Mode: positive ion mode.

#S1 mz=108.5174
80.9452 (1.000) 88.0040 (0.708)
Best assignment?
Reads as inorganic or metal-containing ion. A better scan would help confirm this. Observed at 851 s.

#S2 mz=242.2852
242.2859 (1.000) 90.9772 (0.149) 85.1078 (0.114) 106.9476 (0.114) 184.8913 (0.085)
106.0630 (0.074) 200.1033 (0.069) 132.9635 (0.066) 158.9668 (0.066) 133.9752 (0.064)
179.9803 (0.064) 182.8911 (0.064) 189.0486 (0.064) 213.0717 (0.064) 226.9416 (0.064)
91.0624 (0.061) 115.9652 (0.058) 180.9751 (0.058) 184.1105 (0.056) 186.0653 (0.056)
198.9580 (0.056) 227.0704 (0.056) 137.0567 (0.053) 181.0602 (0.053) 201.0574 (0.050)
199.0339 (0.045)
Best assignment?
Ion formula probably C16H36N+. A better scan would help confirm this. Observed at 870 s.

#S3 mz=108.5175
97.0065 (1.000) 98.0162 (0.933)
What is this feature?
Reads as inorganic or metal-containing ion. A better scan would help confirm this. Observed at 849 s.

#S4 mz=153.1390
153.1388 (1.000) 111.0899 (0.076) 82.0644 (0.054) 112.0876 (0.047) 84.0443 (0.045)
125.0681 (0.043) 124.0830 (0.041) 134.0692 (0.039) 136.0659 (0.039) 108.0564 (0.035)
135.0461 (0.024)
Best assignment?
The ion is C9H17N2+. A better scan would help confirm this. Observed at 871 s.

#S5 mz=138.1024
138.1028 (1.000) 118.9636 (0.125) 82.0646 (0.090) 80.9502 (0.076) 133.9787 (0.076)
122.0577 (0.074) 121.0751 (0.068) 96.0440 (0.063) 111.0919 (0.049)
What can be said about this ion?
C7H12N3+; most likely C7H11N3 as [M+H]+. No structure assigned. Observed at 855 s.

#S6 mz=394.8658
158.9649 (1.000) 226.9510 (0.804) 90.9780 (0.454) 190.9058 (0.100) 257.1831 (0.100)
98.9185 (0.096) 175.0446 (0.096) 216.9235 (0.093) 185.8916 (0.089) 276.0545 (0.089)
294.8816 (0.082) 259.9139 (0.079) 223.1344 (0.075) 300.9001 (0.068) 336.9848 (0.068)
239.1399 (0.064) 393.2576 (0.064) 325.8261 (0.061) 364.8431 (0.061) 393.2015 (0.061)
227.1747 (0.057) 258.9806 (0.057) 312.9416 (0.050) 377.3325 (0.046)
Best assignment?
Reads as inorganic or metal-containing ion. Observed at 868 s.

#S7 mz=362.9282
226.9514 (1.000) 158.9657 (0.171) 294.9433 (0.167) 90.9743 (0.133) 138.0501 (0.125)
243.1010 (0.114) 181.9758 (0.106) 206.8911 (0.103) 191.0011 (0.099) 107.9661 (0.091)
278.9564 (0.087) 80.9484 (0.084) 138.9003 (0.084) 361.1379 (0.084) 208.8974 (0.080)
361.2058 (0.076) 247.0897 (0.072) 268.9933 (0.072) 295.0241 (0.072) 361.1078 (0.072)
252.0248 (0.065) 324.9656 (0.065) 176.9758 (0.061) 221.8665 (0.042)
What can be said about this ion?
Reads as inorganic or metal-containing ion. A better scan would help confirm this. Observed at 845 s.

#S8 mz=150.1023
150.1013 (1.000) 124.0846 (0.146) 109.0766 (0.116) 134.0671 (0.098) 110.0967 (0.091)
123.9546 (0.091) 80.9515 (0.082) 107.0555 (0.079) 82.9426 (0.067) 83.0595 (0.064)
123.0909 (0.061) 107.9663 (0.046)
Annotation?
Ion formula probably C8H12N3+. Observed at 847 s.

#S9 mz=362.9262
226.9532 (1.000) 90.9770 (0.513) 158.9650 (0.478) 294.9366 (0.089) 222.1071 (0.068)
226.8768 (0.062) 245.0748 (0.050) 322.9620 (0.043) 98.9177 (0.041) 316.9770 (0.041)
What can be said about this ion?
Reads as inorganic or metal-containing ion. Observed at 872 s.

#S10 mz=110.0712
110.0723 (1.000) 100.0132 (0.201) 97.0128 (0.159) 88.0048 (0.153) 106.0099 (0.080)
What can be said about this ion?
C5H8N3+; most likely C5H7N3 as [M+H]+. No structure assigned. Observed at 850 s.

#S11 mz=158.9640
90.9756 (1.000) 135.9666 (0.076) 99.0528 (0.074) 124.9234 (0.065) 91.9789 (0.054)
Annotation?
Probably not a sample metabolite as such: salt cluster ion, C2H2O4Na3+. A better scan would help confirm this. Observed at 845 s.

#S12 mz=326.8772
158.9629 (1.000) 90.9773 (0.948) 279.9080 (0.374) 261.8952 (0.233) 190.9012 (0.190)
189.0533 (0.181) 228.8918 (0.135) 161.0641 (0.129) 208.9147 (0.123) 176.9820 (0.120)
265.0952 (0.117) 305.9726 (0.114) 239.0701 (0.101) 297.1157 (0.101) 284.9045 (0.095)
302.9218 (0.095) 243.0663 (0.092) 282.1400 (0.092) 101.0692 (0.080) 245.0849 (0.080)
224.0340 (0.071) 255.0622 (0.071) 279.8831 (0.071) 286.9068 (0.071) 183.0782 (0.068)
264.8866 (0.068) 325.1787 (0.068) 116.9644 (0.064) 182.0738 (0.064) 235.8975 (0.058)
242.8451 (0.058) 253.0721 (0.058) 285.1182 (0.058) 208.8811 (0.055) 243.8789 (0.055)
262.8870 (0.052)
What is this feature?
Probably not a sample metabolite as such: salt cluster ion, C2H4O4Cl2F3Na3K+. A better scan would help confirm this. Observed at 853 s.

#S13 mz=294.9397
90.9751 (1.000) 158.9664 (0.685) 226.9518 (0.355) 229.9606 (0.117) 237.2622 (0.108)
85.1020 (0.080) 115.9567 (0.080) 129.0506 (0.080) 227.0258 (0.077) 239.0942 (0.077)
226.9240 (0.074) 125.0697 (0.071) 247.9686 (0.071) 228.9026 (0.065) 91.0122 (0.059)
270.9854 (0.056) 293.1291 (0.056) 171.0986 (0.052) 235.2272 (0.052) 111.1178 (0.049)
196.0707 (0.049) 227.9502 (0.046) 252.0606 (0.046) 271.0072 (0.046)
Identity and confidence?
Probably not a sample metabolite as such: salt cluster ion, C4O4F6Na3+. Observed at 860 s.

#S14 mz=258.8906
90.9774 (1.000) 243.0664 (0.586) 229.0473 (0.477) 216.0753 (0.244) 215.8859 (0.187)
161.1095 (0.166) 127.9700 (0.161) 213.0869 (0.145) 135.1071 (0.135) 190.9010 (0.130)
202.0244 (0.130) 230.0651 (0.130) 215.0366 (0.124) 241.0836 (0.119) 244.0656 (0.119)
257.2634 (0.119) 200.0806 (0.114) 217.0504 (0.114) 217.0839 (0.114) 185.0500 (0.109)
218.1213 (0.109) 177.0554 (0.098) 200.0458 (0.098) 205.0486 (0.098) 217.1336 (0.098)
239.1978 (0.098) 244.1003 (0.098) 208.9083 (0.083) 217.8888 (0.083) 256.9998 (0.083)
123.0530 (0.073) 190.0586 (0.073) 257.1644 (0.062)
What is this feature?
Probably not a sample metabolite as such: salt cluster ion, CH5O4Cl2Na3K+. A better scan would help confirm this. Observed at 851 s.

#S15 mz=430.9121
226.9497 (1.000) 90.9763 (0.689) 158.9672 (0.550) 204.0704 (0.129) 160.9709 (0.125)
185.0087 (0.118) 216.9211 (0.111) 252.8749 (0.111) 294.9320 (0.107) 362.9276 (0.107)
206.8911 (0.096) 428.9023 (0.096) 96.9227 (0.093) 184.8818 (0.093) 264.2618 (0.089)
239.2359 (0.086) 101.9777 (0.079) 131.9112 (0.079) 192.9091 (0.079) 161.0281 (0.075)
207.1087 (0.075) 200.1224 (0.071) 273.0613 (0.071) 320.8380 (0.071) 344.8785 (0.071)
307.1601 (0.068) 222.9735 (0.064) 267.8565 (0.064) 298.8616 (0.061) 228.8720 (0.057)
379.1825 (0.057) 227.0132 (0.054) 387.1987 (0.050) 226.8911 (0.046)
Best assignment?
Reads as inorganic or metal-containing ion. A better scan would help confirm this. Observed at 871 s.

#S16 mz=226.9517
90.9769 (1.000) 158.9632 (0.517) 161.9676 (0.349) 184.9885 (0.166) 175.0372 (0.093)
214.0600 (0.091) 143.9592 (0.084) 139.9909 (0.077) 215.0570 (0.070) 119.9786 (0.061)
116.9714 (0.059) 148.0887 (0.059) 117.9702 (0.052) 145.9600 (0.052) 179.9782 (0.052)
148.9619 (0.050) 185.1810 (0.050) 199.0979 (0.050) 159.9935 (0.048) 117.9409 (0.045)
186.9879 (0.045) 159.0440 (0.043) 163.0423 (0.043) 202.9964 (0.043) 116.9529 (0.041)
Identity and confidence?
Reads as inorganic or metal-containing ion. Observed at 857 s.

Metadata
Sample origin: Citrus sinensis
Acquired on: maXis 4G
Preparation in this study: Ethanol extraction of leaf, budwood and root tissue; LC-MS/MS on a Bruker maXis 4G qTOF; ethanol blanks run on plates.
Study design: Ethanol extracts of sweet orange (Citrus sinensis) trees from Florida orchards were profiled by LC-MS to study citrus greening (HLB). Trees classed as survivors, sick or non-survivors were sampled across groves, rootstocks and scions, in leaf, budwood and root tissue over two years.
Run details: strain: Parson Brown scion; health: Sick; disease rating: 4; genotype: rootstock Sour Orange; setting: orchard grove; material: Roots; extract: ethanol
Dataset: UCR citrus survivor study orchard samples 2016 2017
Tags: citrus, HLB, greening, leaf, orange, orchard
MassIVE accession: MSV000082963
